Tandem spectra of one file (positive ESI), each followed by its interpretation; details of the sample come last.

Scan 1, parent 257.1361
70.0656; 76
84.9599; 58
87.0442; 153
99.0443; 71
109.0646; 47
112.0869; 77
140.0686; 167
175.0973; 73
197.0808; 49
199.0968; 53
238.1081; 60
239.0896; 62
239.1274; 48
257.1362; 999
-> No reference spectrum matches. Tentative formulas, best first: C9H17N6O3+, score 0.69. The first would be C9H16N6O3 as [M+H]+. Assuming C9H17N6O3+: assigned ions: 112.0869 C5H10N3+, 99.0443 C5H7O2+, 87.0442 C4H7O2+, 70.0656 C4H8N+. tR 34 s.

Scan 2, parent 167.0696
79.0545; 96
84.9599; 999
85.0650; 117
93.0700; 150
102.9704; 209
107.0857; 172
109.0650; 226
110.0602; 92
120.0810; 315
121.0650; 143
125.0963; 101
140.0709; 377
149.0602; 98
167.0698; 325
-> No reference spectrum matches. No confident formula. Precursor loses CH2O2 to 121.0650, C2H2O3 to 93.0700. Fragments with one fitting formula: 121.0650 C8H9O+, 107.0857 C8H11+, 93.0700 C7H9+, 85.0650 C5H9O+, 79.0545 C6H7+. tR 34 s.

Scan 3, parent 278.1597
83.0494; 373 C5H7O+
87.0443; 365 C4H7O2+
95.0493; 420 C6H7O+
99.0443; 401 C5H7O2+
113.0600; 305 C6H9O2+
123.0441; 615 C7H7O2+
149.0235; 821 C8H5O3+
195.1019; 398 C11H15O3+ loss of CH9NO3
207.1026; 453 C12H15O3+ loss of H9NO3
219.0571; 999
225.1127; 311 C12H17O4+ loss of 2 H2O + NH3
233.0695; 497
251.0806; 310
259.1158; 818
-> C12H24NO6+; most likely C12H20O6 as [M+NH4]+. No structure assigned. tR 34 s.

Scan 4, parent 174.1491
74.0604; 535 C3H8NO+
85.0650; 60 C5H9O+ loss of C4H11NO
87.0442; 126 C4H7O2+ loss of C5H13N
97.0287; 60
97.0649; 122 C6H9O+ loss of C3H11NO
99.0442; 145
99.0805; 109 C6H11O+ loss of C3H9NO
111.0807; 87 C7H11O+ loss of C2H9NO
115.0756; 265 C6H11O2+ loss of C3H9N
118.0865; 68 C5H12NO2+ loss of C4H8
127.0756; 83
139.0757; 76
157.0501; 85
174.1492; 999 C9H20NO2+ (precursor)
-> Tentatively CC1(C)CC(O)CC(C)(C)N1O (C9H19NO2, [M+H]+). tR 35 s.
Structure candidates for C9H19NO2 [M+H]+, most likely first: CC1(C)CC(O)CC(C)(C)N1O: 0.54; 3,3,7,7-tetramethyloxazepan-5-ol, CC1(C)CC(O)CC(C)(C)ON1: 0.03; not listed: 0.43

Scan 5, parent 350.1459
85.0287; 84 C4H5O2+
97.0284; 31
111.0443; 67 C6H7O2+
139.0392; 572 C7H7O3+
140.0426; 42
171.0655; 999 C8H11O4+
172.0686; 103
-> Tentatively COc1ccc(O)c(OC2OC(CO)C(O)C(O)C2O)c1OC or a related isomer (C14H20O9, [M+NH4]+). tR 35 s.
Structure candidates for C14H20O9 [M+NH4]+, most likely first: Koaburaside, COc1cc(OC2OC(CO)C(O)C(O)C2O)cc(OC)c1O: 0.23; Leonuriside A, COc1cc(O)cc(OC)c1OC1OC(CO)C(O)C(O)C1O: 0.10; COc1ccc(O)c(OC2OC(CO)C(O)C(O)C2O)c1OC: 0.05; not listed: 0.62

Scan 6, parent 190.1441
59.0497; 275 C3H7O+
79.0545; 283 C6H7+
81.0702; 685 C6H9+
83.0494; 320 C5H7O+
87.0443; 395 C4H7O2+
95.0493; 340 C6H7O+ loss of C3H13NO2
97.0647; 318 C6H9O+ loss of C3H11NO2
111.0805; 294 C7H11O+ loss of C2H9NO2
113.0600; 270 C6H9O2+ loss of C3H11NO
116.9661; 287
125.0599; 823
139.9825; 598
155.0709; 455
167.9773; 999
-> C9H20NO3+; most likely C9H16O3 as [M+NH4]+. No structure assigned. tR 35 s.

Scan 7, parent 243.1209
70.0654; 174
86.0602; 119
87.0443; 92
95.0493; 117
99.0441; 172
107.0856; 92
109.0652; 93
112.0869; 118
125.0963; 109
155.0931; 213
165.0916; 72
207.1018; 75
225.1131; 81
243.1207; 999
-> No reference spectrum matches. No confident formula. Fragments with one fitting formula: 112.0869 C5H10N3+, 107.0856 C8H11+, 87.0443 C4H7O2+, 86.0602 C4H8NO+, 70.0654 C4H8N+. Possible markers: 70.0654 (proline immonium). tR 35 s.

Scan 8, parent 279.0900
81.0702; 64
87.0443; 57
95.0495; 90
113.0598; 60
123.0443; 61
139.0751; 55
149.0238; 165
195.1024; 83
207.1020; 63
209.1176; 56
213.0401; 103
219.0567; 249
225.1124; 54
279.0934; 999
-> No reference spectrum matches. No confident formula. Fragments with one fitting formula: 123.0443 C7H7O2+, 95.0495 C6H7O+, 87.0443 C4H7O2+, 81.0702 C6H9+. tR 36 s.

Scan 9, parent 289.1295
60.0562; 91
151.0759; 24
212.0711; 135 C13H10NO2+ loss of CH7N3O
213.0739; 26
230.0816; 646 C13H12NO3+ loss of CH5N3
231.0848; 99
271.1190; 109 C14H15N4O2+ loss of H2O
289.1296; 999 C14H17N4O3+ (precursor)
-> Best ion formula, uncertain: C14H17N4O3+. tR 36 s.

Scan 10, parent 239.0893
59.0497; 66 C3H7O+
87.0443; 53 C4H7O2+
89.0599; 203 C4H9O2+
105.0338; 90 C7H5O+
133.0862; 118 C6H13O3+
151.0968; 24 C6H15O4+ loss of C4HNaO
163.0755; 97 C10H11O2+ loss of H5NaO3
177.1125; 26
181.0482; 38 C7H10NaO4+ loss of C3H6O
189.0439; 35
195.1231; 370
215.0229; 32
221.0791; 48 C10H14NaO4+ loss of H2O
239.0894; 999 C10H16NaO5+ (precursor)
-> Best ion formula, uncertain: C10H16NaO5+. A better scan would help confirm this. tR 36 s.

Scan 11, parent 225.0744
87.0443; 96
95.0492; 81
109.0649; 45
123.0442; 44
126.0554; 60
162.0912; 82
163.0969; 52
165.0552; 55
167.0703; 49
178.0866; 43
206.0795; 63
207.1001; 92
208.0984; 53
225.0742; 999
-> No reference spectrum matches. No confident formula. Fragments with one fitting formula: 87.0443 C4H7O2+. tR 36 s.

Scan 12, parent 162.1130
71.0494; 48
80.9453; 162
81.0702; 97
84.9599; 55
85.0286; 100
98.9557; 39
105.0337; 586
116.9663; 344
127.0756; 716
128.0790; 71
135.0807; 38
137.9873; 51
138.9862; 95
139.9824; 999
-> C7H16NO3+; most likely C7H12O3 as [M+NH4]+. No structure assigned. Some main peaks are unassigned, so the spectrum may be mixed. tR 37 s.

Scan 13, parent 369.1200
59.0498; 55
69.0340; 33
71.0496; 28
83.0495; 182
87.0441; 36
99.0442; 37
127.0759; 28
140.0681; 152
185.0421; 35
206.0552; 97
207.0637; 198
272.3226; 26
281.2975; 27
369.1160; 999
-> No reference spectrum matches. No confident formula. Fragments with one fitting formula: 127.0759 C7H11O2+, 87.0441 C4H7O2+, 83.0495 C5H7O+, 71.0496 C4H7O+, 69.0340 C4H5O+, 59.0498 C3H7O+. tR 37 s.

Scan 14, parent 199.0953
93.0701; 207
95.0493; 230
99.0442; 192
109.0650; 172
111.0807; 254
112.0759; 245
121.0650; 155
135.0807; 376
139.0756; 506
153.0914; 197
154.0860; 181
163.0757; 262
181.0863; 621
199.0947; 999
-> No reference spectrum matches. No confident formula. Fragments with one fitting formula: 121.0650 C8H9O+, 111.0807 C7H11O+, 109.0650 C7H9O+, 93.0701 C7H9+. tR 37 s.

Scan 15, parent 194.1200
58.0657; 136 C3H8N+
59.0497; 73 C3H7O+
87.0443; 211 C4H7O2+
89.0599; 207
95.0493; 27 C6H7O+ loss of C5H9NO
107.0493; 35 C7H7O+ loss of C4H9NO
107.0856; 30 C8H11+ loss of C3H5NO2
133.0864; 49
135.0443; 429 C8H7O2+ loss of C3H9N
135.0804; 33 C9H11O+ loss of C2H5NO
136.0479; 34
149.0597; 32 C9H9O2+ loss of C2H7N
149.0966; 42 C10H13O+ loss of CH3NO
194.1179; 999 C11H16NO2+ (precursor)
-> C11H16NO2+; most likely C11H15NO2 as [M+H]+. No structure assigned. tR 38 s.

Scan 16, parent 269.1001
59.0498; 26 C3H7O+
70.0655; 39
87.0443; 290 C4H7O2+
95.0493; 25 C6H7O+
95.0855; 27 C7H11+
99.0447; 27 C5H7O2+
131.0706; 30 C6H11O3+
167.0711; 44 C9H11O3+
175.0968; 614 C8H15O4+ loss of C3H3NaO2
193.1073; 39 C8H17O5+ loss of C3HNaO
210.0766; 27
229.0381; 37
252.1238; 27
269.0999; 999 C11H18NaO6+ (precursor)
-> C11H18NaO6+; most likely C11H18O6 as [M+Na]+. No structure assigned. A better scan would help confirm this. tR 38 s.

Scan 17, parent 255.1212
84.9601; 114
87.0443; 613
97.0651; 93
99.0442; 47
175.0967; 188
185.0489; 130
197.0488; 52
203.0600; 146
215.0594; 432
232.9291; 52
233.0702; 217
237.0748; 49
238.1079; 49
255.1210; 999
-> Best ion formula, uncertain: C11H20NaO5+. tR 39 s.

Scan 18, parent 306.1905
59.0496; 150 C3H7O+
60.0562; 235
83.0496; 246 C5H7O+
85.0285; 172 C4H5O2+
97.0284; 162 C5H5O2+
99.0444; 185 C5H7O2+
101.0599; 188 C5H9O2+
103.0391; 150 C4H7O3+
127.0389; 512 C6H7O3+
127.0753; 150 C7H11O2+
139.0392; 999 C7H7O3+
207.1020; 269 C12H15O3+ loss of C2H13NO3
225.1114; 237 C12H17O4+ loss of C2H11NO2
253.1074; 195
-> Best ion formula, uncertain: C14H28NO6+. A better scan would help confirm this. tR 39 s.

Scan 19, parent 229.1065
85.0648; 90 C5H9O+
107.0855; 72 C8H11+
109.0652; 75 C7H9O+
123.0441; 72 C7H7O2+
123.0806; 73
151.0759; 87 C9H11O2+ loss of C2H6O3
165.0915; 92 C10H13O2+ loss of CH2O2 + H2O
167.0706; 999 C9H11O3+ loss of C2H6O2
167.1071; 89 C10H15O2+ loss of CH2O3
168.0742; 114
193.0859; 86 C11H13O3+ loss of 2 H2O
201.0437; 97
219.0539; 78
229.1056; 330 C11H17O5+ (precursor)
-> C11H17O5+; most likely C11H16O5 as [M+H]+. No structure assigned. A better scan would help confirm this. tR 39 s.

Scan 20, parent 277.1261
83.0494; 85 C5H7O+
87.0442; 97 C4H7O2+
95.0492; 84 C6H7O+
97.0648; 93 C6H9O+
99.0441; 111 C5H7O2+
172.0977; 50
195.1011; 82
197.1175; 82
205.0854; 73
223.0967; 80
225.1131; 95
259.1156; 999 C10H20NaO6+ loss of H2O
260.1196; 117
277.1257; 801 C10H22NaO7+ (precursor)
-> C10H22NaO7+; most likely C10H22O7 as [M+Na]+. No structure assigned. A better scan would help confirm this. tR 39 s.

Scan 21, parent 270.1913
69.0338; 52 C4H5O+
87.0442; 419 C4H7O2+
89.0599; 45 C4H9O2+
99.0445; 42 C5H7O2+
109.0288; 42 C6H5O2+
165.0906; 44
167.0702; 85
175.0968; 999 C8H15O4+ loss of C3H13NO2
176.0999; 93
191.0339; 135
193.1075; 123 C8H17O5+ loss of C3H11NO
200.0129; 86
239.0892; 123
253.1050; 119
-> Best ion formula, uncertain: C11H28NO6+. tR 40 s.

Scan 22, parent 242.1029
87.0443; 904 C4H7O2+
95.0492; 191 C6H7O+
97.0648; 135 C6H9O+
99.0443; 202 C5H7O2+
109.0649; 147 C7H9O+
111.0443; 108 C6H7O2+
123.0808; 115
165.0914; 129 C10H13O2+ loss of CH3NO3
175.0969; 999 C8H15O4+ loss of C3HNO
176.1001; 115
200.0922; 117 C9H14NO4+ loss of C2H2O
207.0673; 146
207.1025; 144
224.0931; 92 C11H14NO4+ loss of H2O
-> Best ion formula, uncertain: C11H16NO5+. A better scan would help confirm this. tR 40 s.

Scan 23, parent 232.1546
84.9599; 258
87.0443; 651 C4H7O2+
95.0493; 455 C6H7O+
97.0651; 583 C6H9O+
99.0443; 350 C5H7O2+
109.0649; 336 C7H9O+
113.0601; 324 C6H9O2+
137.0603; 431 C8H9O2+ loss of C3H13NO2
159.0664; 284 C7H11O4+ loss of C4H11N
179.0706; 330
187.0753; 647
197.0809; 480
215.0595; 290
215.0897; 999
-> C11H22NO4+; most likely C11H18O4 as [M+NH4]+. No structure assigned. tR 41 s.

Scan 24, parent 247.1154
86.0602; 106
99.0443; 154 C5H7O2+
109.0650; 189 C7H9O+
127.0755; 173 C7H11O2+
149.0965; 94
155.1070; 266 C9H15O2+ loss of H5NaO4
167.1071; 229
184.0971; 360
185.1174; 289
195.1020; 139
202.1077; 106
215.0895; 999 C8H16NaO5+ loss of CH4O
216.0938; 118
247.1154; 549 C9H20NaO6+ (precursor)
-> Best ion formula, uncertain: C9H20NaO6+. A better scan would help confirm this. tR 42 s.

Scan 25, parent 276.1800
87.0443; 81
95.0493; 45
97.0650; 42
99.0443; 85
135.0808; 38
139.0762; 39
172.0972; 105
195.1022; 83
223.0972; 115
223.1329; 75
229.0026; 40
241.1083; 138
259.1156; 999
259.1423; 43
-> Best ion formula, uncertain: C13H26NO5+. This ion alone may not settle the call. Some main peaks are unassigned, so the spectrum may be mixed. tR 42 s.

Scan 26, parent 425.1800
101.0607; 58 C5H9O2+
140.0687; 258
206.0787; 106
209.0784; 293 C9H14NaO4+
224.0897; 100
225.1085; 63
239.0894; 315 C10H16NaO5+
240.0942; 62
287.7431; 67
425.1794; 999 C19H30NaO9+ (precursor)
-> C19H30NaO9+; most likely C19H30O9 as [M+Na]+. No structure assigned. This ion alone may not settle the call. tR 42 s.

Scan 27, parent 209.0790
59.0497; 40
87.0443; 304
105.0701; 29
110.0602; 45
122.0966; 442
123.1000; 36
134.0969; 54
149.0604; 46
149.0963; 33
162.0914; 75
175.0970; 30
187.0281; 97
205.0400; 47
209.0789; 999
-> Composition C9H14NaO4+; not identified further. This ion alone may not settle the call. tR 42 s.

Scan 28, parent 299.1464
70.0655; 9
87.0443; 177 C4H7O2+
89.0597; 10 C4H9O2+
95.0491; 10 C6H7O+
99.0441; 10 C5H7O2+
125.0609; 10 C7H9O2+
131.0707; 49 C6H11O3+
133.0858; 9 C6H13O3+
219.1231; 44 C10H19O5+ loss of C3H5NaO
237.1328; 14 C10H21O6+ loss of C3H3Na
241.1050; 39 C10H18NaO5+ loss of C3H6O
257.0121; 10
281.1371; 13 C13H22NaO5+ loss of H2O
299.1462; 999 C13H24NaO6+ (precursor)
-> Best ion formula, uncertain: C13H24NaO6+. A better scan would help confirm this. tR 44 s.

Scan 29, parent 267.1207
59.0496; 100 C3H7O+
81.0702; 28 C6H9+
85.0286; 28 C4H5O2+
87.0441; 43 C4H7O2+
95.0490; 32 C6H7O+
97.0646; 27 C6H9O+
99.0442; 42 C5H7O2+
105.0699; 23 C8H9+
125.0601; 36 C7H9O2+
137.0605; 26 C8H9O2+
209.0785; 106 C9H14NaO4+ loss of C3H6O
227.0230; 83
245.0338; 164
267.1204; 999 C12H20NaO5+ (precursor)
-> C12H20NaO5+; most likely C12H20O5 as [M+Na]+. No structure assigned. A better scan would help confirm this. tR 45 s.

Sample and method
Source: Homo sapiens
Instrument: Q Exactive
Method: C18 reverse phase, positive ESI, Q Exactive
Time: day 1
Extract: ethanol-water (9:1)
Material: arm skin swab
